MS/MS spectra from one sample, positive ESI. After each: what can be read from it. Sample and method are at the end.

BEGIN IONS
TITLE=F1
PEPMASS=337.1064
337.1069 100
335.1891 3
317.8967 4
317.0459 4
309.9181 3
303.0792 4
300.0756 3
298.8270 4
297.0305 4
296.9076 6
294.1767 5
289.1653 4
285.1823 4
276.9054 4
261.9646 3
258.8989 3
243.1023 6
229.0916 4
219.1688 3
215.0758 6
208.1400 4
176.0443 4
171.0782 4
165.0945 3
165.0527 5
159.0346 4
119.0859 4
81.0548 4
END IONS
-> Best ion formula, uncertain: C18H18NaO5+. Another ion of the same compound would help confirm this. Retention 6.0 min.

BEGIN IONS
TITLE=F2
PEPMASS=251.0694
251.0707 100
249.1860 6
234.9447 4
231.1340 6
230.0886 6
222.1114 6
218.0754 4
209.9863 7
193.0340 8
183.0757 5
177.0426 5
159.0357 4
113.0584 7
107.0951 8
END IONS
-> Best ion formula, uncertain: C14H12NaO3+. Another ion of the same compound would help confirm this. Retention 6.0 min.

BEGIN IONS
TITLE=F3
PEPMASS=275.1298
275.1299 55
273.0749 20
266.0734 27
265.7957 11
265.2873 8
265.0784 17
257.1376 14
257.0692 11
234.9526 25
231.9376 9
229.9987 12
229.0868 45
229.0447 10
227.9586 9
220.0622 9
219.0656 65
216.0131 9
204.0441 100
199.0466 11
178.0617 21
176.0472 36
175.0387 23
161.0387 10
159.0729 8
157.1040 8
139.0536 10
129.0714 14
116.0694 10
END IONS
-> Best ion formula, uncertain: C16H19O4+. Retention 6.3 min.
Assigned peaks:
- m/z 275.1299 precursor
- m/z 229.0868 C14H13O3+ (loss of C2H6O)
- m/z 219.0656 C12H11O4+ (loss of C4H8)
- m/z 175.0387 C10H7O3+
- m/z 139.0536 C11H7+
- m/z 129.0714 C10H9+
Ranked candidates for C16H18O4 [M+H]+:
- O-Methylcedrelopsin, COc1cc2ccc(=O)oc2c(CC=C(C)C)c1OC 15%
- Coumurrayin, COc1cc(OC)c2ccc(=O)oc2c1CC=C(C)C 6%
- something else 79%

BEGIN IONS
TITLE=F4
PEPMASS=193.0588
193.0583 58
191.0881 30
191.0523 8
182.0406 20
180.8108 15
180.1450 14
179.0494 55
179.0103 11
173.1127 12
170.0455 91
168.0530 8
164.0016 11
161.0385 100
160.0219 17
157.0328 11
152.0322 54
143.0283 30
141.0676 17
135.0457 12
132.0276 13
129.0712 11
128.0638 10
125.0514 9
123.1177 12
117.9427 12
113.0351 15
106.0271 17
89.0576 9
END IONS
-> Small ions: 129.0712 C10H9+. No confident formula. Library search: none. Retention 6.3 min.

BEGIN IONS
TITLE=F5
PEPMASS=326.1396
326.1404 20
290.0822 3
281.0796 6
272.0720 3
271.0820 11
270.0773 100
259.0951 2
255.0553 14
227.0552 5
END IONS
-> Best ion formula, uncertain: C19H20NO4+. This scan alone may not settle the call. Retention 6.2 min.
Assigned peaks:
- m/z 326.1404 precursor
- m/z 270.0773 C15H12NO4+ (loss of C4H8)
Ranked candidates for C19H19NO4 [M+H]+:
- Glycocitrine-I, CC(C)=CCc1c(O)cc(O)c2c(=O)c3cccc(O)c3n(C)c12 10%
- Junosine, CC(C)=CCc1c(O)cc2c(c1O)c(=O)c1cccc(O)c1n2C 9%
- Buxifoliadine C, COc1cc2[nH]c3c(O)cccc3c(=O)c2c(O)c1CC=C(C)C 8%
- something else 73%

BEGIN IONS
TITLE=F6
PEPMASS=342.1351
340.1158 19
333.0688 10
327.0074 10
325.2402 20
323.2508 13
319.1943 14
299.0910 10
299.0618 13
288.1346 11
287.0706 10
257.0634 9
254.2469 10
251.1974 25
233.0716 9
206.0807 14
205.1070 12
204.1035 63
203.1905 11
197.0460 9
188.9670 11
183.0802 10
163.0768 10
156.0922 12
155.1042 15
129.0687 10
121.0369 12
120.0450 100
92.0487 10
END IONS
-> Best ion formula, uncertain: C19H20NO5+. This scan alone may not settle the call. Retention 6.2 min.
Assigned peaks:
- m/z 299.0910 C17H15O5+ (loss of C2H5N)
- m/z 206.0807 C11H12NO3+
- m/z 204.1035 C12H14NO2+
- m/z 197.0460 C9H9O5+
- m/z 183.0802 C13H11O+
- m/z 163.0768 C10H11O2+
- m/z 120.0450 C7H6NO+
- m/z 92.0487 C6H6N+

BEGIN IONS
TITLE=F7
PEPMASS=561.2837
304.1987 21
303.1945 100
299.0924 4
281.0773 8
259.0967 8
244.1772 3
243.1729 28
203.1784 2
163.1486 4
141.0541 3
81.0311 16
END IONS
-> Best ion formula, uncertain: C32H42NaO7+. Retention 6.2 min.
Assigned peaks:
- m/z 243.1729 C15H24NaO+
- m/z 81.0311 C3H6NaO+

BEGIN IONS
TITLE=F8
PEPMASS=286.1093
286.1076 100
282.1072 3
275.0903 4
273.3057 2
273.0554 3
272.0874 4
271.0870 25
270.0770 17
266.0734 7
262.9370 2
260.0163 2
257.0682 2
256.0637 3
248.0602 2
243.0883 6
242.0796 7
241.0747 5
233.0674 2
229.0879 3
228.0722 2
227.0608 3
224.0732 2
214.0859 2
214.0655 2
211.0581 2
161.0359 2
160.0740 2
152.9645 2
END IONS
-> Best ion formula, uncertain: C16H16NO4+. Retention 6.3 min.
Assigned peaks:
- m/z 270.0770 C15H12NO4+ (loss of CH4)
- m/z 256.0637 C14H10NO4+ (loss of C2H6)
- m/z 229.0879 C14H13O3+ (loss of C2H3NO)
- m/z 224.0732 C14H10NO2+ (loss of C2H6O2)
- m/z 214.0859 C13H12NO2+ (loss of C3H4O2)

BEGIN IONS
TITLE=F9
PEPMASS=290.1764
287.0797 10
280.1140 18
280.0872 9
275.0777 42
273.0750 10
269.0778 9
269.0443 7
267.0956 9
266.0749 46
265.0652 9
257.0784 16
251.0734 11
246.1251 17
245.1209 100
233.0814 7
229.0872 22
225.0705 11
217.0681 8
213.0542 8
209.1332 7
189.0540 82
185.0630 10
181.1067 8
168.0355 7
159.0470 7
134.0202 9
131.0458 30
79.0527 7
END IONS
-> Composition C17H24NO3+; not identified further. This scan alone may not settle the call. Some main peaks are unassigned, so the spectrum may be mixed. Retention 6.3 min.

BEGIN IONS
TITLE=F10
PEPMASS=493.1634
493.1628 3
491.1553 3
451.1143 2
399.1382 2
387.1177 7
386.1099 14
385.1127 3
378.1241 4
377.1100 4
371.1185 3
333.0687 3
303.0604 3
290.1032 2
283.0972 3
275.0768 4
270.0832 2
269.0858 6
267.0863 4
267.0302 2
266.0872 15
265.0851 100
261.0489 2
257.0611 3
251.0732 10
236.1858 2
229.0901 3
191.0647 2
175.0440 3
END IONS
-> Likely formula C29H26O6 ([M+Na]+, ion C29H26NaO6+). This scan alone may not settle the call. Retention 6.2 min.
Assigned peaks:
- m/z 493.1628 precursor
- m/z 251.0732 C16H11O3+

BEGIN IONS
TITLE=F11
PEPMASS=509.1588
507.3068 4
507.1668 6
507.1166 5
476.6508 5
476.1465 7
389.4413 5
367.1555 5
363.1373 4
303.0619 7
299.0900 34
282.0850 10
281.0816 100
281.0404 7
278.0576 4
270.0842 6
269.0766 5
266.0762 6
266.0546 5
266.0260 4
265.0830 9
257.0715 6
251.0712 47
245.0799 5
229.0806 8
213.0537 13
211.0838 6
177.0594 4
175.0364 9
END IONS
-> Likely formula C29H26O7 ([M+Na]+, ion C29H26NaO7+). This scan alone may not settle the call. Retention 6.0 min.
Assigned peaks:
- m/z 303.0619 C17H12NaO4+
- m/z 299.0900 C15H16NaO5+
- m/z 265.0830 C15H14NaO3+
- m/z 245.0799 C12H14NaO4+
- m/z 213.0537 C11H10NaO3+
- m/z 211.0838 C7H15O7+
- m/z 175.0364 C8H8NaO3+

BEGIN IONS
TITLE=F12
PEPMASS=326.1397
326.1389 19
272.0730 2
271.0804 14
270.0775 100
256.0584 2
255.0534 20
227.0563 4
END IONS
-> Likely formula C19H19NO4 ([M+H]+, ion C19H20NO4+). Retention 6.2 min.
Assigned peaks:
- m/z 326.1389 precursor
- m/z 270.0775 C15H12NO4+ (loss of C4H8)
Ranked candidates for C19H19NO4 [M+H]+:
- Junosine, CC(C)=CCc1c(O)cc2c(c1O)c(=O)c1cccc(O)c1n2C 22%
- Buxifoliadine C, COc1cc2[nH]c3c(O)cccc3c(=O)c2c(O)c1CC=C(C)C 10%
- Glycocitrine-I, CC(C)=CCc1c(O)cc(O)c2c(=O)c3cccc(O)c3n(C)c12 6%
- something else 62%

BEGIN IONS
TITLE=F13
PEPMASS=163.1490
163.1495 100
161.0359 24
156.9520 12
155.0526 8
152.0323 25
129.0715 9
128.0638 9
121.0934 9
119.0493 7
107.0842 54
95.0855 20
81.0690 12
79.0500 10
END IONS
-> Composition C12H19+; not identified further. This scan alone may not settle the call. Retention 6.2 min.

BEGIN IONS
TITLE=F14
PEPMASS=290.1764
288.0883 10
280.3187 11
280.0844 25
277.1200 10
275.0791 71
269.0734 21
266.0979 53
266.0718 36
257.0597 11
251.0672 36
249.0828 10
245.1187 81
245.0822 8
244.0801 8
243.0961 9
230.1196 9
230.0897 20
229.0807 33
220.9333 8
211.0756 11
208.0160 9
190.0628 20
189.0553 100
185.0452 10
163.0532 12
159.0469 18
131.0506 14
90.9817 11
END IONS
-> Composition C17H24NO3+; not identified further. This scan alone may not settle the call. Some main peaks are unassigned, so the spectrum may be mixed. Retention 6.3 min.

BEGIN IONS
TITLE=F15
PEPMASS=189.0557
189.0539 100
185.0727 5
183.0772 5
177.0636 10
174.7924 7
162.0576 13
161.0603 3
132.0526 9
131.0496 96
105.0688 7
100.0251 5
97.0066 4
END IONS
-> Best ion formula, uncertain: C11H9O3+. This scan alone may not settle the call. Retention 6.4 min.
Assigned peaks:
- m/z 189.0539 precursor
- m/z 131.0496 C9H7O+ (loss of C2H2O2)

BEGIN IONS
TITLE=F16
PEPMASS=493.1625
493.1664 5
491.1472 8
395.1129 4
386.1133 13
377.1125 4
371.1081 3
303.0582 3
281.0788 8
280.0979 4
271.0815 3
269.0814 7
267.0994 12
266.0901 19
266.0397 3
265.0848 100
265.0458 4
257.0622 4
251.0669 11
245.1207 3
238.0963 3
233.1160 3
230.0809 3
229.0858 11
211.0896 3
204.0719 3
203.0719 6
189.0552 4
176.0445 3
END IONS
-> Likely formula C29H26O6 ([M+Na]+, ion C29H26NaO6+). This scan alone may not settle the call. Retention 6.3 min.
Assigned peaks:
- m/z 493.1664 precursor
- m/z 281.0788 C15H14NaO4+
- m/z 267.0994 C15H16NaO3+
- m/z 265.0848 C15H14NaO3+
- m/z 203.0719 C12H11O3+

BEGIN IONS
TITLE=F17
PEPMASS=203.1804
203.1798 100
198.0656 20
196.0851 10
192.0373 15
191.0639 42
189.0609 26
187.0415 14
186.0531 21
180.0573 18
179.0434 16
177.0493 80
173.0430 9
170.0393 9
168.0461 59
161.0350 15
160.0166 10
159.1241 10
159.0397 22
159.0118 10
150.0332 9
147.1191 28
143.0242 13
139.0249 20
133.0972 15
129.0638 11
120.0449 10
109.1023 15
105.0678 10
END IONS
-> Composition C15H23+; not identified further. This scan alone may not settle the call. Some main peaks are unassigned, so the spectrum may be mixed. Retention 6.2 min.

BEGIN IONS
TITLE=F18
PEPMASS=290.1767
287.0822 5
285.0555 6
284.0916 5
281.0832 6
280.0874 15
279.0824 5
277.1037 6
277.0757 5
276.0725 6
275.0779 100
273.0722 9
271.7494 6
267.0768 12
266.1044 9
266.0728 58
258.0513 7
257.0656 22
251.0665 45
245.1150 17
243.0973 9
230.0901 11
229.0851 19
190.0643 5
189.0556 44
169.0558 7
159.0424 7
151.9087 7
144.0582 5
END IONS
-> Best ion formula, uncertain: C17H24NO3+. This scan alone may not settle the call. Some main peaks are unassigned, so the spectrum may be mixed. Retention 6.4 min.

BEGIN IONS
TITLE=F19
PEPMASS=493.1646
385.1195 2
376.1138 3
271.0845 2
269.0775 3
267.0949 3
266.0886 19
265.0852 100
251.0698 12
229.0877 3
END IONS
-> Likely formula C29H26O6 ([M+Na]+, ion C29H26NaO6+). Class: Coumarins and derivatives. Retention 6.0 min.

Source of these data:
Organism or sample type: Citrus sinensis
Mass spectrometer: maXis 4G
Study design: Ethanol extracts of sweet orange (Citrus sinensis) trees from Florida orchards were profiled by LC-MS to study citrus greening (HLB). Trees classed as survivors, sick or non-survivors were sampled across groves, rootstocks and scions, in leaf, budwood and root tissue over two years.
Preparation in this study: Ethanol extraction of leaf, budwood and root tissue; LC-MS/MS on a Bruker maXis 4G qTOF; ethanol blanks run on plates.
Extract: ethanol
Disease rating: 1.5
Material: Roots
Setting: orchard grove
Health: Survivor
Genotype: rootstock Sour Orange
Strain: Parson Brown scion
Project: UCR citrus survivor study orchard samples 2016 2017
